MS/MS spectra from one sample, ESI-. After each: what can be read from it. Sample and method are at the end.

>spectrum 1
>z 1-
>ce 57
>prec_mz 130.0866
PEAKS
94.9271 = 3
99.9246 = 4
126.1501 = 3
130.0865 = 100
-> Ion formula probably C6H12NO2-. Observed at 0.3 min.

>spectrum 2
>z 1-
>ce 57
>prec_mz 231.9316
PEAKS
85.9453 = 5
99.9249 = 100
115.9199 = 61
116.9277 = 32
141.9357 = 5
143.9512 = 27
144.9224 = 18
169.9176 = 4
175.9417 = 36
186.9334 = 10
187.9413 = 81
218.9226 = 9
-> Likely inorganic or metal-containing ion. Estimated probability 0.80. Observed at 0.3 min.

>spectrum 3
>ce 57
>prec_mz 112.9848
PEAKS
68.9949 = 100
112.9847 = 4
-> [M-H]- of C2HF3O2, probably Trifluoroacetic acid, O=C(O)C(F)(F)F. Class: Carboxylic acids and derivatives. This scan alone may not settle the call. Estimated probability 0.78. Observed at 0.3 min.
Peaks:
  m/z 68.9949 CF3- (loss of CO2)
  m/z 112.9847 C2F3O2- precursor
Ranked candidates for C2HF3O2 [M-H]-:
  Trifluoroacetic acid, O=C(O)C(F)(F)F (78%)
  not listed (22%)

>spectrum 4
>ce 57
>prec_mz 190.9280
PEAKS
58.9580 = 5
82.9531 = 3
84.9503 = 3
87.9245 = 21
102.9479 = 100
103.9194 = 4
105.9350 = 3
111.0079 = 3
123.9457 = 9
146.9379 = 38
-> Likely inorganic or metal-containing ion. Estimated probability 0.80. Observed at 0.3 min.

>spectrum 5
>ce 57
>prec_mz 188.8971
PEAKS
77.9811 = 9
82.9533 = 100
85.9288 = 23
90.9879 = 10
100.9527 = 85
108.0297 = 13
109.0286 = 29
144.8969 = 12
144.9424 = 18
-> Likely inorganic or metal-containing ion. Estimated probability 0.80. The spectrum may be mixed. Observed at 0.3 min.

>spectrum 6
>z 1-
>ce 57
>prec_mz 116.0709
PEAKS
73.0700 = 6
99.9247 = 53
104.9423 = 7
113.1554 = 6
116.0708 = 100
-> Composition C5H10NO2-; not identified further. This scan alone may not settle the call. Observed at 0.4 min.

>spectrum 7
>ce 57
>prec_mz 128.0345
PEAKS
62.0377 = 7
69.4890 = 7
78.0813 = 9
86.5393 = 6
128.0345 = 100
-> Composition C5H6NO3-; not identified further. This scan alone may not settle the call. Observed at 0.4 min.

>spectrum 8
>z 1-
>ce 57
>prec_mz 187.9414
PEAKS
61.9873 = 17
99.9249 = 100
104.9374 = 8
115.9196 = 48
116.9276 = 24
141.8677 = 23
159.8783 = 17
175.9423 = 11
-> Likely inorganic or metal-containing ion. Estimated probability 0.80. Observed at 0.4 min.

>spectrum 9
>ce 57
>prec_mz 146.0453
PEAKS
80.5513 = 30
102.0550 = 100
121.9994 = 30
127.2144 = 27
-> [M-H]- of C5H9NO4; a weak lead is glutamic acid, NC(CCC(=O)O)C(=O)O or something close to it. Class: Carboxylic acids and derivatives. This scan alone may not settle the call. Estimated probability 0.58. Observed at 0.4 min.
Peaks:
  m/z 102.0550 C4H8NO2- (loss of CO2)
Ranked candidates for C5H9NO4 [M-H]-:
  glutamic acid, NC(CCC(=O)O)C(=O)O (43%)
  threo-beta-Methylaspartic acid, CC(C(=O)O)C(N)C(=O)O (3%)
  not listed (54%)

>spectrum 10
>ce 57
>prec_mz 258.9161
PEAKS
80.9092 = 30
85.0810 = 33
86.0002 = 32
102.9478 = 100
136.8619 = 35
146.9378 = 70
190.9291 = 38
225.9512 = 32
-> Likely inorganic or metal-containing ion. Estimated probability 0.65. Observed at 0.4 min.

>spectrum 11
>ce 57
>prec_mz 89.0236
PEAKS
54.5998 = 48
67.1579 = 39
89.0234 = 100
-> Composition C3H5O3-; not identified further. This scan alone may not settle the call. Observed at 0.4 min.

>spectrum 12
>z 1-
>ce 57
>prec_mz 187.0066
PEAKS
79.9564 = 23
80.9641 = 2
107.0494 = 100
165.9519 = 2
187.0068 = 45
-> [M-H]- of C7H8O4S, probably p-Cresol sulfate, Cc1ccc(OS(=O)(=O)O)cc1. Class: Organic sulfuric acids and derivatives. Estimated probability 0.74. Observed at 0.4 min.
Peaks:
  m/z 107.0494 C7H7O- (loss of SO3)
  m/z 187.0068 C7H7O4S- precursor
Ranked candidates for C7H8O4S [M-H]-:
  p-Cresol sulfate, Cc1ccc(OS(=O)(=O)O)cc1 (74%)
  o-cresol sulfate, Cc1ccccc1OS(=O)(=O)O (5%)
  not listed (21%)

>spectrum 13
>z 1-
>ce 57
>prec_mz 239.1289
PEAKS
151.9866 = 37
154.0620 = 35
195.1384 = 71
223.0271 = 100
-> Composition C13H19O4-; not identified further. This scan alone may not settle the call. Much of the strong signal is not assigned to this ion. Observed at 0.4 min.

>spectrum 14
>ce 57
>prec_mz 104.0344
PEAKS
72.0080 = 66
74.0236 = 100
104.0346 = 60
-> [M-H]- of C3H7NO3; best candidate, uncertain: SERINE, NC(CO)C(=O)O. This scan alone may not settle the call. Estimated probability 0.69. Observed at 0.4 min.
Peaks:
  m/z 72.0080 C2H2NO2- (loss of CH4O)
  m/z 74.0236 C2H4NO2- (loss of CH2O)
  m/z 104.0346 C3H6NO3- precursor
Ranked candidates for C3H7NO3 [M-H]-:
  SERINE, NC(CO)C(=O)O (69%)
  2,3-dihydroxypropanamide, NC(=O)C(O)CO (8%)
  not listed (23%)

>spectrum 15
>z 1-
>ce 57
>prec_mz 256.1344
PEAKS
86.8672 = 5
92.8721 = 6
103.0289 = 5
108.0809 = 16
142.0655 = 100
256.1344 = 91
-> Ion formula probably C16H18NO2-. Estimated probability 0.69. Observed at 0.4 min.
Peaks:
  m/z 108.0809 C7H10N- (loss of C9H8O2)
  m/z 142.0655 C10H8N- (loss of C6H10O2)
  m/z 256.1344 C16H18NO2- precursor

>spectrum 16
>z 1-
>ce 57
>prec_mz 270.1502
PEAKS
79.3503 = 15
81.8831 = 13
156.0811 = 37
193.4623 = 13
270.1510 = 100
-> Ion formula probably C17H20NO2-. This scan alone may not settle the call. Observed at 0.4 min.

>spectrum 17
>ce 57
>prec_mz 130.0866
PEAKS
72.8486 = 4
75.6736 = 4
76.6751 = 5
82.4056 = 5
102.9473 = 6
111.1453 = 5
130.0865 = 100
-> Ion formula probably C6H12NO2-. This scan alone may not settle the call. Observed at 0.4 min.

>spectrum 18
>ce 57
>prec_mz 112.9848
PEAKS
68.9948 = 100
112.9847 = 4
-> [M-H]- of C2HF3O2, probably Trifluoroacetic acid, O=C(O)C(F)(F)F. Class: Carboxylic acids and derivatives. This scan alone may not settle the call. Estimated probability 0.77. Observed at 0.4 min.
Peaks:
  m/z 68.9948 CF3- (loss of CO2)
  m/z 112.9847 C2F3O2- precursor
Ranked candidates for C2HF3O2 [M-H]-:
  Trifluoroacetic acid, O=C(O)C(F)(F)F (77%)
  not listed (23%)

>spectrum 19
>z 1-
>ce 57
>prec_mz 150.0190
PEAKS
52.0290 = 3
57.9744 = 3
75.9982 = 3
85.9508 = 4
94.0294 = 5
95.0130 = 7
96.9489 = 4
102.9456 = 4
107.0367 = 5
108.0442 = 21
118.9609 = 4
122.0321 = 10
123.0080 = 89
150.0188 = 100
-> Composition C7H4NO3-; not identified further. This scan alone may not settle the call. Estimated probability 0.91. Observed at 0.4 min.
Peaks:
  m/z 94.0294 C5H4NO- (loss of C2O2)
  m/z 95.0130 C5H3O2- (loss of C2HNO)
  m/z 150.0188 C7H4NO3- precursor
Ranked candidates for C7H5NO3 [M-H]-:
  (2,6-dihydroxyphenyl) cyanate, N#COc1c(O)cccc1O (22%)
  1,2-benzoxazole-6,7-diol, Oc1ccc2cnoc2c1O (6%)
  1,2-benzoxazole-4,7-diol, Oc1ccc(O)c2oncc12 (5%)
  not listed (67%)

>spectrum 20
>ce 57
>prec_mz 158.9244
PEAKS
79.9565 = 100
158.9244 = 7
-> [M-H]- of CH4O3S3; best candidate, uncertain: (sulfodisulfanyl)methane, CSSS(=O)(=O)O. This scan alone may not settle the call. Estimated probability 0.69. Observed at 0.4 min.
Ranked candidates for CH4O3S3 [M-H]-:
  (sulfodisulfanyl)methane, CSSS(=O)(=O)O (69%)
  not listed (31%)

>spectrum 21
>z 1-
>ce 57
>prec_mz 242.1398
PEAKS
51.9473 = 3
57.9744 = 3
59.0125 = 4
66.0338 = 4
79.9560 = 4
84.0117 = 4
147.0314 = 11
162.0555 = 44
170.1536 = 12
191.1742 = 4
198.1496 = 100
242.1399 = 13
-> Ion formula probably C12H20NO4-. Estimated probability 0.56. Observed at 0.4 min.
Peaks:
  m/z 66.0338 C4H4N- (loss of C8H16O4)
  m/z 162.0555 C9H8NO2- (loss of C3H12O2)
  m/z 170.1536 C10H20NO- (loss of C2O3)
  m/z 198.1496 C11H20NO2- (loss of CO2)
  m/z 242.1399 C12H20NO4- precursor

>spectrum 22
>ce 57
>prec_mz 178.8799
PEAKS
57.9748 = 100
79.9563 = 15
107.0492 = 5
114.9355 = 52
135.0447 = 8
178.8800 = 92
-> Likely inorganic or metal-containing ion. Estimated probability 0.80. Observed at 0.4 min.

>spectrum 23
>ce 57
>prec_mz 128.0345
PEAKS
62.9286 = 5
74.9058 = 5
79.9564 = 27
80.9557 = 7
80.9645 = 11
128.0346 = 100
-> Ion formula probably C5H6NO3-. Observed at 0.4 min.

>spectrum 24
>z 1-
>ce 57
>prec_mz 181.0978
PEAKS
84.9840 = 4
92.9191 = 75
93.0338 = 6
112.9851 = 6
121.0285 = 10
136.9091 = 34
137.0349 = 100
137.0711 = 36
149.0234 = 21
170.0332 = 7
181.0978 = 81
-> C9H13N2O2-; most likely C9H14N2O2 as [M-H]-. No structure assigned. Estimated probability 0.75. Observed at 0.5 min.
Peaks:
  m/z 93.0338 C6H5O- (loss of C3H8N2O)
  m/z 121.0285 C7H5O2- (loss of C2H8N2)
  m/z 137.0349 C6H5N2O2- (loss of C3H8)
  m/z 137.0711 C7H9N2O- (loss of C2H4O)
  m/z 181.0978 C9H13N2O2- precursor
Ranked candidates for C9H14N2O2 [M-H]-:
  5-pentan-2-yl-1H-pyrimidine-2,4-dione, CCCC(C)c1c[nH]c(=O)[nH]c1=O (26%)
  CCC1(CC)C(=O)NC(=O)N=C1C (in silico) (7%)
  6-methyl-5-(2-methylpropyl)-1H-pyrimidine-2,4-dione, Cc1[nH]c(=O)[nH]c(=O)c1CC(C)C (5%)
  5,5-diethyl-2-methyl-1H-pyrimidine-4,6-dione, CCC1(CC)C(=O)N=C(C)NC1=O (3%)
  not listed (59%)

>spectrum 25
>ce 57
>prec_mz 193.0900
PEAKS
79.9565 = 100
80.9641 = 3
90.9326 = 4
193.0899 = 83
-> [M-H]- of C8H18O3S; best candidate, uncertain: octane-1-sulfonic acid, CCCCCCCCS(=O)(=O)O. Class: Organic sulfonic acids and derivatives. Estimated probability 0.66. Observed at 0.5 min.
Ranked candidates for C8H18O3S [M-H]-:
  octane-1-sulfonic acid, CCCCCCCCS(=O)(=O)O (66%)
  not listed (34%)

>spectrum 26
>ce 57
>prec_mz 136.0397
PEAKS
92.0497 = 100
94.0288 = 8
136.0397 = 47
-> C7H6NO2-; most likely C7H7NO2 as [M-H]-. No structure assigned. Estimated probability 0.87. Observed at 0.5 min.
Peaks:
  m/z 92.0497 C6H6N- (loss of CO2)
  m/z 94.0288 C5H4NO- (loss of C2H2O)
  m/z 136.0397 C7H6NO2- precursor
Ranked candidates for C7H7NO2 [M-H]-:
  4-aminobenzoic acid, Nc1ccc(C(=O)O)cc1 (30%)
  3-Pyridylacetic acid, O=C(O)Cc1cccnc1 (6%)
  not listed (64%)

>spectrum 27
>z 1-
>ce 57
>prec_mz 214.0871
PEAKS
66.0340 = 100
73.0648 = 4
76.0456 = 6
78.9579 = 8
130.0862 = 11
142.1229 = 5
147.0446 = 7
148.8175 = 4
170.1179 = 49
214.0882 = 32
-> [M-H]- of C13H13NO2, probably 3-phenyl-2-pyrrolylpropanoic acid, O=C(O)C(Cc1ccccc1)n1cccc1. Estimated probability 0.78. Observed at 0.5 min.
Peaks:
  m/z 66.0340 C4H4N- (loss of C9H8O2)
  m/z 147.0446 C9H7O2- (loss of C4H5N)
  m/z 214.0882 C13H12NO2- precursor
Ranked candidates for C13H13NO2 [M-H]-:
  3-phenyl-2-pyrrolylpropanoic acid, O=C(O)C(Cc1ccccc1)n1cccc1 (78%)
  not listed (22%)

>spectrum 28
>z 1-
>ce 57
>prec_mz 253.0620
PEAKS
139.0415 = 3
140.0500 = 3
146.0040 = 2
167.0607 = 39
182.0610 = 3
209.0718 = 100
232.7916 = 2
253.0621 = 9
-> [M-H]- of C14H10N2O3; best candidate, uncertain: 9H-Pyrido(3,4-b)indole-3-carboxylic acid, 1-acetyl-, CC(=O)c1nc(C(=O)O)cc2c1[nH]c1ccccc12. Class: Harmala alkaloids. Estimated probability 0.65. Observed at 0.5 min.
Peaks:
  m/z 167.0607 C11H7N2- (loss of C3H2O3)
  m/z 209.0718 C13H9N2O- (loss of CO2)
  m/z 253.0621 C14H9N2O3- precursor
Ranked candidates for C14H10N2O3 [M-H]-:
  9H-Pyrido(3,4-b)indole-3-carboxylic acid, 1-acetyl-, CC(=O)c1nc(C(=O)O)cc2c1[nH]c1ccccc12 (65%)
  1-acetylpyrido[3,4-b]indole-1-carboxylic acid, CC(=O)C1(C(=O)O)N=CC=C2C1=Nc1ccccc12 (6%)
  6-acetyl-9H-pyrido[3,4-b]indole-3-carboxylic acid, CC(=O)c1ccc2[nH]c3cnc(C(=O)O)cc3c2c1 (3%)
  not listed (26%)

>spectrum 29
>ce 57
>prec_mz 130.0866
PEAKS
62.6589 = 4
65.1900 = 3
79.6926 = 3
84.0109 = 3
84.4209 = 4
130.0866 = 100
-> Ion formula probably C6H12NO2-. May be an in-source fragment. Observed at 0.5 min.

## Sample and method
Acquired on: Thermo Q Exactive HF hybrid Orbitrap
Study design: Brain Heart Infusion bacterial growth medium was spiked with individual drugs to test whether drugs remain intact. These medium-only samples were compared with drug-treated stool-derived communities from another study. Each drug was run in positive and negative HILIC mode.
Run details: run type: medium control; treatment: Imipraminehydrochloride; medium: Brain Heart Infusion; material: bacterial growth medium; dose: 20 µM
Data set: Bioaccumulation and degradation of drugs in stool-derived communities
